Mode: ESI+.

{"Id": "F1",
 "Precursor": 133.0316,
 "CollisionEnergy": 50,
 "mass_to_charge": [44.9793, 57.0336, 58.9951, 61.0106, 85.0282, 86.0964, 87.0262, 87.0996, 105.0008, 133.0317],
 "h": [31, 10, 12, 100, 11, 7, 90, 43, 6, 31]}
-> Ion C5H9O2S+, likely [M+H]+ of C5H8O2S; structure open. The spectrum may be mixed. RT 975 s.
Assigned peaks: m/z 133.0317 precursor | m/z 105.0008 C3H5O2S+ loss of C2H4 | m/z 87.0262 C4H7S+ loss of CH2O2 | m/z 85.0282 C4H5O2+ loss of CH4S | m/z 61.0106 C2H5S+ loss of C3H4O2 | m/z 58.9951 C2H3S+ loss of C3H6O2 | m/z 57.0336 C3H5O+ loss of C2H4OS | m/z 44.9793 CHS+ loss of C4H8O2
Chance of each structure for C5H8O2S [M+H]+: 0.19 3-methylsulfanyloxolan-2-one, CSC1CCOC1=O | 0.81 not listed

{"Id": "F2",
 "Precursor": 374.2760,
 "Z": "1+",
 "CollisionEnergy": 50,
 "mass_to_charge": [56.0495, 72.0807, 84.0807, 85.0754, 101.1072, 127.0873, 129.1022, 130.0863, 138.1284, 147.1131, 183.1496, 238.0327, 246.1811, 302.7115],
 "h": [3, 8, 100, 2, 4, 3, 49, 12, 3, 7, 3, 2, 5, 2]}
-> Tentatively lysylvalyllysine, CC(C)C(NC(=O)C(N)CCCCN)C(=O)NC(CCCCN)C(=O)O or a related isomer (C17H35N5O4, [M+H]+). RT 975 s.
Assigned peaks: m/z 246.1811 C11H24N3O3+ | m/z 147.1131 C6H15N2O2+ | m/z 130.0863 C6H12NO2+ | m/z 129.1022 C6H13N2O+ | m/z 101.1072 C5H13N2+ | m/z 84.0807 C5H10N+ | m/z 72.0807 C4H10N+
Chance of each structure for C17H35N5O4 [M+H]+: 0.52 lysylvalyllysine, CC(C)C(NC(=O)C(N)CCCCN)C(=O)NC(CCCCN)C(=O)O | 0.48 not listed

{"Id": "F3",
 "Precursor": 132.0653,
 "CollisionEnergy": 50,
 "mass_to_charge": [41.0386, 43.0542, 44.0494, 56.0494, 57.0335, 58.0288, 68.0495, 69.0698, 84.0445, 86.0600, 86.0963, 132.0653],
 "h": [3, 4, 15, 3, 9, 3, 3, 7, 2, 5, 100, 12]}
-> The ion is C5H10NO3+. Some main peaks are unassigned, so the spectrum may be mixed. The spectrum may be mixed. RT 973 s.

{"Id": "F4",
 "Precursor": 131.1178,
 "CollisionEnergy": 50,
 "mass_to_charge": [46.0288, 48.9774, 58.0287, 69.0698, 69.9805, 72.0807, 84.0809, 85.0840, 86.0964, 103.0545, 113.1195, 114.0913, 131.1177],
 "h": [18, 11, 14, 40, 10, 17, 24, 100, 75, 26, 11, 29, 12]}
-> The ion is C6H15N2O+. RT 976 s.
Assigned peaks: m/z 131.1177 precursor | m/z 114.0913 C6H12NO+ loss of NH3 | m/z 86.0964 C5H12N+ loss of CH3NO | m/z 84.0809 C5H10N+ loss of CH5NO | m/z 72.0807 C4H10N+ loss of C2H5NO | m/z 69.0698 C5H9+ loss of CH6N2O | m/z 58.0287 C2H4NO+ loss of C4H11N | m/z 46.0288 CH4NO+ loss of C5H11N

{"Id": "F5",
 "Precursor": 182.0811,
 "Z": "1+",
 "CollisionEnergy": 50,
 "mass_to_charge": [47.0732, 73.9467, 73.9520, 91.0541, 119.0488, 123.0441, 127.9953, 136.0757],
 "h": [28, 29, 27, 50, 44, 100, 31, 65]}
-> [M+H]+ of C9H11NO3, probably Tyrosine, NC(Cc1ccc(O)cc1)C(=O)O. RT 976 s.
Assigned peaks: m/z 136.0757 C8H10NO+ tyrosine immonium | m/z 123.0441 C7H7O2+ loss of C2H5NO | m/z 119.0488 C8H7O+ loss of CH5NO2 | m/z 91.0541 C7H7+ benzyl/tropylium
Chance of each structure for C9H11NO3 [M+H]+: 0.86 Tyrosine, NC(Cc1ccc(O)cc1)C(=O)O | 0.14 not listed

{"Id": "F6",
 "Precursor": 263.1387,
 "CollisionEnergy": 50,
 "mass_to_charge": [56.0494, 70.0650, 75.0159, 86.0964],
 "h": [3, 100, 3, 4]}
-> Best ion formula, uncertain: C14H19N2O3+. RT 975 s.
Assigned peaks: m/z 86.0964 C5H12N+ | m/z 70.0650 C4H8N+

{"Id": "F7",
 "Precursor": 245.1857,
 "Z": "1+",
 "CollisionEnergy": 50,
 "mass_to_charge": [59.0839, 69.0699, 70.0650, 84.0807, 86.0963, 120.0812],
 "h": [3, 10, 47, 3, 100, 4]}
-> Tentatively H-Leu-Ile-OH, CCC(C)C(NC(=O)C(N)CC(C)C)C(=O)O or a related isomer (C12H24N2O3, [M+H]+). RT 974 s.
Assigned peaks: m/z 86.0963 C5H12N+ | m/z 70.0650 C4H8N+ | m/z 69.0699 C5H9+

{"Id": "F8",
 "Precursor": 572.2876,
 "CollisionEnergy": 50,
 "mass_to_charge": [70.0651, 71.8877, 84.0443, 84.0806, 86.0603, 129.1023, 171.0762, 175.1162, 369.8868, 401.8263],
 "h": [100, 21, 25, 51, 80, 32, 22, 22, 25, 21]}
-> Small ions: 171.0762 C7H11N2O3+, 129.1023 C6H13N2O+, 86.0603 C4H8NO+, 84.0806 C5H10N+, 84.0443 C4H6NO+, 70.0651 C4H8N+. Often a marker: 84.0806 (lysine or pipecolate immonium), 84.0443 (glutamate or glutamine fragment), 70.0651 (proline immonium); isomers are possible. Formula: undetermined. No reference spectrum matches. RT 973 s.

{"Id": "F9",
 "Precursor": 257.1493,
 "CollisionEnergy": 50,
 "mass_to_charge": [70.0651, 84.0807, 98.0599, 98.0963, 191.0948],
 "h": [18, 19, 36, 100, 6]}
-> Ion C12H21N2O4+, likely [M+H]+ of C12H20N2O4; structure open. Class: Carboxylic acids and derivatives. The spectrum may be mixed. RT 974 s.
Assigned peaks: m/z 98.0963 C6H12N+ | m/z 98.0599 C5H8NO+ | m/z 84.0807 C5H10N+ | m/z 70.0651 C4H8N+
Chance of each structure for C12H20N2O4 [M+H]+: 0.10 CCC(C)C(NC(=O)CN1CCCC1=O)C(=O)O | 0.06 CC(C)CC(NC(=O)C1CCCN1C=O)C(=O)O (in silico) | 0.05 CCC(C)C(NC(=O)C1CCCN1C=O)C(=O)O (in silico) | 0.03 CC(C)CC(NC(=O)CN1CCCC1=O)C(=O)O | 0.76 not listed

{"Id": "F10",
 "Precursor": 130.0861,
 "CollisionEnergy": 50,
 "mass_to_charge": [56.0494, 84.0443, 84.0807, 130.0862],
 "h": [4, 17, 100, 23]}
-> [M+H]+ of C6H11NO2; best candidate, uncertain: Pipecolic acid, O=C(O)C1CCCCN1. RT 974 s.
Assigned peaks: m/z 130.0862 precursor | m/z 84.0807 C5H10N+ loss of CH2O2 | m/z 84.0443 C4H6NO+ loss of C2H6O
Chance of each structure for C6H11NO2 [M+H]+: 0.70 Pipecolic acid, O=C(O)C1CCCCN1 | 0.30 not listed

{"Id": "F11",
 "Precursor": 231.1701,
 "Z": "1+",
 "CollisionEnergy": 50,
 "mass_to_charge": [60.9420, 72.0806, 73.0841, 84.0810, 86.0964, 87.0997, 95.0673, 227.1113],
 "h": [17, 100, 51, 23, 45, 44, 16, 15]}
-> Ion C11H23N2O3+, likely [M+H]+ of C11H22N2O3; structure open. Class: Carboxylic acids and derivatives. RT 975 s.
Assigned peaks: m/z 86.0964 C5H12N+ | m/z 84.0810 C5H10N+ | m/z 72.0806 C4H10N+
Chance of each structure for C11H22N2O3 [M+H]+: 0.13 Valylleucine, CC(C)CC(NC(=O)C(N)C(C)C)C(=O)O | 0.09 ValylIsoleucine, CCC(C)C(NC(=O)C(N)C(C)C)C(=O)O | 0.78 not listed

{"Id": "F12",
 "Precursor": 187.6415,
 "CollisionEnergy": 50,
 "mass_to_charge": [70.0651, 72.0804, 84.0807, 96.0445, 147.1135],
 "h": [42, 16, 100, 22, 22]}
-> Formula: undetermined. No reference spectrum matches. RT 974 s.

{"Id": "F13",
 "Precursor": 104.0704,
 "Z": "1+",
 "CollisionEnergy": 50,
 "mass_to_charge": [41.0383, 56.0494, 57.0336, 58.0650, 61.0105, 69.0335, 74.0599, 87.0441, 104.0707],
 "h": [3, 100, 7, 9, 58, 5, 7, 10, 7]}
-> Ion C4H10NO2+, likely [M+H]+ of C4H9NO2; structure open. RT 974 s.
Assigned peaks: m/z 104.0707 precursor | m/z 87.0441 C4H7O2+ loss of NH3 | m/z 74.0599 C3H8NO+ loss of CH2O | m/z 69.0335 C4H5O+ loss of H2O + NH3 | m/z 58.0650 C3H8N+ loss of CH2O2 | m/z 57.0336 C3H5O+ loss of CH5NO | m/z 56.0494 C3H6N+ loss of CH4O2
Chance of each structure for C4H9NO2 [M+H]+: 0.11 (3-aminooxetan-3-yl)methanol, NC1(CO)COC1 | 0.89 not listed

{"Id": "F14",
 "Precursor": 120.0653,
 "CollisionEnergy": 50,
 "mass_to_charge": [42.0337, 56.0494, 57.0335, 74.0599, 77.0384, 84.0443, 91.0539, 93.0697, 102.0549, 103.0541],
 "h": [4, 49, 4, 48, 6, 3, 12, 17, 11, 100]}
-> The ion is C4H10NO3+. RT 973 s.

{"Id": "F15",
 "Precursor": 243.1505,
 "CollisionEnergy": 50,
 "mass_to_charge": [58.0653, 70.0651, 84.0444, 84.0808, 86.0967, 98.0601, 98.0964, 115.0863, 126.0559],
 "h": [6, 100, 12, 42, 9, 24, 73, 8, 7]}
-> Small ions: 115.0863 C5H11N2O+, 98.0964 C6H12N+, 98.0601 C5H8NO+, 84.0808 C5H10N+, 84.0444 C4H6NO+, 70.0651 C4H8N+, 58.0653 C3H8N+. Often a marker: 84.0808 (lysine or pipecolate immonium), 70.0651 (proline immonium); isomers are possible. Formula: undetermined. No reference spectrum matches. The spectrum may be mixed. RT 973 s.

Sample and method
Source: Escherichia coli
Acquired on: Thermo Orbitrap Exploris 240
Time: 0 h
Strain: clinical isolate
Dose: 4x MIC
Material: culture supernatant
Data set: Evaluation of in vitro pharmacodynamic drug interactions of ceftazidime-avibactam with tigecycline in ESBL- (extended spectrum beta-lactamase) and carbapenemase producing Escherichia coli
